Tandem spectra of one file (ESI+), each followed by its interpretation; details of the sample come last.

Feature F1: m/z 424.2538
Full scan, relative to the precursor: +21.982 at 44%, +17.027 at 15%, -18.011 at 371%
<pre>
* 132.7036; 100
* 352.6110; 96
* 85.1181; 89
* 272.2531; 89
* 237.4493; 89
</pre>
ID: Tentative composition C19H38NO9+. This ion alone may not settle the call. Much of the strong signal is not assigned to this ion. Retention 29.2 min. Energy setting: 30.

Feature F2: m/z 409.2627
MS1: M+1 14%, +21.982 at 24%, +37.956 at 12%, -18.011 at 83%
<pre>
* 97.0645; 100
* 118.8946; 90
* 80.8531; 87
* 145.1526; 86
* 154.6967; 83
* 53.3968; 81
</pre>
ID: The ion is C19H38NO8+. What was isolated is the M+1 isotope of that ion. Retention 29.2 min. Energy setting: 30.

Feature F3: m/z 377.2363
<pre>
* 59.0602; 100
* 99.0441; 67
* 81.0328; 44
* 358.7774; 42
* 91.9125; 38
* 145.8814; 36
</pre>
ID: Tentative composition C18H34NO7+. What was isolated is the M+1 isotope of that ion. The spectrum may be mixed. Retention 29.2 min. Energy setting: 30.

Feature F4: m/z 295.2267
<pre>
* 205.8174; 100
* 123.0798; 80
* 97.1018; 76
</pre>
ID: Assigned ions: 123.0798 C8H11O+, 97.1018 C7H13+. Tentative composition C18H31O3+. Estimated probability 0.51. The spectrum may be mixed. Retention 29.2 min. Energy setting: 30.
Candidates for C18H30O3 [M+H]+, with the chance of each: 3-tetradec-2-enyloxolane-2,5-dione, CCCCCCCCCCCC=CCC1CC(=O)OC1=O, p=12% | none of these, p=88%

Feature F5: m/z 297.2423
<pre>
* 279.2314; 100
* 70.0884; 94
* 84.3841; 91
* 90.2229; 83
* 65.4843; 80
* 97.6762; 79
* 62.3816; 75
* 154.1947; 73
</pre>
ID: Precursor loses H2O to 279.2314. C18H33O3+; most likely C18H32O3 as [M+H]+. No structure assigned. Much of the strong signal is not assigned to this ion. The spectrum may be mixed. Retention 29.2 min. Energy setting: 30.

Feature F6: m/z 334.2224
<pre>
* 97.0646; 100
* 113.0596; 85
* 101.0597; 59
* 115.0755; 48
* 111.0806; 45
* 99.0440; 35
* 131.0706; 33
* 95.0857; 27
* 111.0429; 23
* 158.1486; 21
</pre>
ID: Assigned ions: 115.0755 C6H11O2+, 113.0596 C6H9O2+, 111.0806 C7H11O+, 101.0597 C5H9O2+, 99.0440 C5H7O2+, 97.0646 C6H9O+. C16H32NO6+; most likely C16H28O6 as [M+NH4]+. No structure assigned. Estimated probability 0.75. The spectrum may be mixed. Retention 29.2 min. Energy setting: 30.

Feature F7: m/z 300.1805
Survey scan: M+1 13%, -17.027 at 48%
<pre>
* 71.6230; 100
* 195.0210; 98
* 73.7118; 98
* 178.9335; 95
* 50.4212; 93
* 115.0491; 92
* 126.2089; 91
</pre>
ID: Tentative composition C15H26NO5+. Much of the strong signal is not assigned to this ion. Retention 29.2 min. Energy setting: 30.

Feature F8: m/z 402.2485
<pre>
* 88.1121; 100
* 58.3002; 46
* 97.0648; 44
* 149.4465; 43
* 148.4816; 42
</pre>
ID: Tentative composition C20H36NO7+. This ion alone may not settle the call. Estimated probability 0.83. The spectrum may be mixed. Retention 29.2 min. Energy setting: 30.

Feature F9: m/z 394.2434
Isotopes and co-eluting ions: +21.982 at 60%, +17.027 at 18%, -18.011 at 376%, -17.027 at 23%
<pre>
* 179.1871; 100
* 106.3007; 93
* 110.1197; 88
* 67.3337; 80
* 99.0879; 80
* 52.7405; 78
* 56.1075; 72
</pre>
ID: Tentative composition C18H36NO8+. This ion alone may not settle the call. Much of the strong signal is not assigned to this ion. Retention 29.2 min. Energy setting: 30.

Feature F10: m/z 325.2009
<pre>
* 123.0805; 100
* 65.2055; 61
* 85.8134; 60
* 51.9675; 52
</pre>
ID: The ion is C18H29O5+. This scan alone may not settle the call. The spectrum may be mixed. Retention 29.2 min. Energy setting: 30.

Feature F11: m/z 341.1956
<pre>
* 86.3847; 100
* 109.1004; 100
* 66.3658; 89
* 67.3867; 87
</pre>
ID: Tentative composition C18H29O6+. This scan alone may not settle the call. Much of the strong signal is not assigned to this ion. The spectrum may be mixed. Retention 29.2 min. Energy setting: 30.

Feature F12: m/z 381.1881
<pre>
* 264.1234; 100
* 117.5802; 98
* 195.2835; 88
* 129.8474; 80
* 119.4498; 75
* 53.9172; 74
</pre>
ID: Tentative composition C18H30NaO7+. This ion alone may not settle the call. Much of the strong signal is not assigned to this ion. The spectrum may be mixed. Retention 29.2 min. Energy setting: 30.

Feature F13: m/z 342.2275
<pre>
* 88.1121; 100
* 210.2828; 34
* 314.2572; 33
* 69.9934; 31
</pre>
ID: The ion is C18H32NO5+. This ion alone may not settle the call. Estimated probability 0.91. The spectrum may be mixed. Retention 29.2 min. Energy setting: 30.

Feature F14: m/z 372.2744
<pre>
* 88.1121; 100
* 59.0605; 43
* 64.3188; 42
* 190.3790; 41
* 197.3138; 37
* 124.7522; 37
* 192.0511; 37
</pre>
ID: Tentative composition C20H38NO5+. Much of the strong signal is not assigned to this ion. The spectrum may be mixed. Retention 29.2 min. Energy setting: 30.

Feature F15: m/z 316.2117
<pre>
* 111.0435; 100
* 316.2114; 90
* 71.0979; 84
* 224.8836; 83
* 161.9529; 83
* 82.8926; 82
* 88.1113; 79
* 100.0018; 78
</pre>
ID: Tentative composition C16H30NO5+. This scan alone may not settle the call. The spectrum may be mixed. Retention 29.2 min. Energy setting: 30.

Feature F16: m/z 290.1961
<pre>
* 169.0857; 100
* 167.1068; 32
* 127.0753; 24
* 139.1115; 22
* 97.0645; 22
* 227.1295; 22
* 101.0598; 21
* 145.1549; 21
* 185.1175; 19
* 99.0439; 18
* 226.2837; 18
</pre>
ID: Fragments: 139.1115 C9H15O+, 127.0753 C7H11O2+, 97.0645 C6H9O+. C14H28NO5+; most likely C14H24O5 as [M+NH4]+. No structure assigned. Much of the strong signal is not assigned to this ion. The spectrum may be mixed. Retention 29.2 min. Energy setting: 30.

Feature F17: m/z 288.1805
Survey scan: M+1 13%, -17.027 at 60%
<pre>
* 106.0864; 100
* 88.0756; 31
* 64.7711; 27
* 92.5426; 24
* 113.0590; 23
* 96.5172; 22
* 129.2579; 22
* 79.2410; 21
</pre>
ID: Fragments: 106.0864 C4H12NO2+, 88.0756 C4H10NO+. The ion is C14H26NO5+. Estimated probability 0.97. Retention 29.2 min. Energy setting: 30.

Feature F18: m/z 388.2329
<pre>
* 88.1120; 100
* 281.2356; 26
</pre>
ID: Tentative composition C19H34NO7+. This scan alone may not settle the call. Estimated probability 0.88. The spectrum may be mixed. Retention 29.2 min. Energy setting: 30.

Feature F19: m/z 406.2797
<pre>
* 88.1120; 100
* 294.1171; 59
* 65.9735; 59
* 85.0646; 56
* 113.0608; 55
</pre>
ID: Tentative composition C20H40NO7+. This scan alone may not settle the call. The spectrum may be mixed. Retention 29.2 min. Energy setting: 30.

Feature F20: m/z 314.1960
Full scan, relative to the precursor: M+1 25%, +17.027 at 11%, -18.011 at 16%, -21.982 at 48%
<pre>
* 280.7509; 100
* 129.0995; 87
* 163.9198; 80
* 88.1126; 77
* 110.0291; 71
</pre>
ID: Tentative composition C16H28NO5+. This ion alone may not settle the call. Much of the strong signal is not assigned to this ion. Retention 29.2 min. Energy setting: 30.

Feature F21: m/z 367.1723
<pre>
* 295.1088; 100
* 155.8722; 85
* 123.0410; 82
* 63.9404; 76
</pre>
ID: Tentative composition C17H28NaO7+. This ion alone may not settle the call. Much of the strong signal is not assigned to this ion. The spectrum may be mixed. Retention 29.2 min. Energy setting: 30.

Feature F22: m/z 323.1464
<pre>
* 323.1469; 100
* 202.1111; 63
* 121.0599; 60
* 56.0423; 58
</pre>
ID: The ion is C15H24NaO6+. This ion alone may not settle the call. Much of the strong signal is not assigned to this ion. The spectrum may be mixed. Retention 29.2 min. Energy setting: 30.

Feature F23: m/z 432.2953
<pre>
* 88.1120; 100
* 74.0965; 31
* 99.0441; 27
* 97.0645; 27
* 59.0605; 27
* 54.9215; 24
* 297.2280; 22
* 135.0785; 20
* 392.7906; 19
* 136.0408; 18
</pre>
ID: By mass alone: 99.0441 C5H7O2+, 88.1120 C5H14N+, 74.0965 C4H12N+. No formula scored well. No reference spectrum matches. The spectrum may be mixed. Retention 29.2 min. Energy setting: 30.

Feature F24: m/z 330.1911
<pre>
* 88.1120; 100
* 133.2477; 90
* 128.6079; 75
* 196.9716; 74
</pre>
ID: Tentative composition C16H28NO6+. This scan alone may not settle the call. Much of the strong signal is not assigned to this ion. The spectrum may be mixed. Retention 29.2 min. Energy setting: 30.

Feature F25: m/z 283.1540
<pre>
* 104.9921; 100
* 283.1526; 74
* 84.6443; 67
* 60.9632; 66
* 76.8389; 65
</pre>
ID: Tentative composition C15H23O5+. This ion alone may not settle the call. Much of the strong signal is not assigned to this ion. The spectrum may be mixed. Retention 29.2 min. Energy setting: 30.

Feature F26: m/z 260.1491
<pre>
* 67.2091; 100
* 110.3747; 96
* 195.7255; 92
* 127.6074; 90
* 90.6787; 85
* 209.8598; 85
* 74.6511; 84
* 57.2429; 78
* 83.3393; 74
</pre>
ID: The ion is C12H22NO5+. This scan alone may not settle the call. Much of the strong signal is not assigned to this ion. Retention 29.2 min. Energy setting: 30.

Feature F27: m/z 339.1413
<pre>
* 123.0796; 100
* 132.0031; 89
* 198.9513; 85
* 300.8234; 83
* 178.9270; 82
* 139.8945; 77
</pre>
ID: The ion is C15H24NaO7+. This ion alone may not settle the call. Much of the strong signal is not assigned to this ion. The spectrum may be mixed. Retention 29.2 min. Energy setting: 30.

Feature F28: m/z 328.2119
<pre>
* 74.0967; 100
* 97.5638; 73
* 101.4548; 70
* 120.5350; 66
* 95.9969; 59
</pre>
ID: Tentative composition C17H30NO5+. This scan alone may not settle the call. Much of the strong signal is not assigned to this ion. The spectrum may be mixed. Retention 29.2 min. Energy setting: 30.

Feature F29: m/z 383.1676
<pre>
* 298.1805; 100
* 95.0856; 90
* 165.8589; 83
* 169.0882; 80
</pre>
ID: The ion is C17H28NaO8+. This ion alone may not settle the call. The spectrum may be mixed. Retention 29.2 min. Energy setting: 30.

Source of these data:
Sample origin: Caenorhabditis elegans
MS platform: Thermo Orbitrap ID-X Tribrid
Genotype: osm-8(dr170) ptr-23(dr180) double mutant
Medium: NGM plates with OP50, 51 mM NaCl
Material: whole worms (day 1 adults)
Time: day 1 adult
Method: positive mode lipidomics, C18
This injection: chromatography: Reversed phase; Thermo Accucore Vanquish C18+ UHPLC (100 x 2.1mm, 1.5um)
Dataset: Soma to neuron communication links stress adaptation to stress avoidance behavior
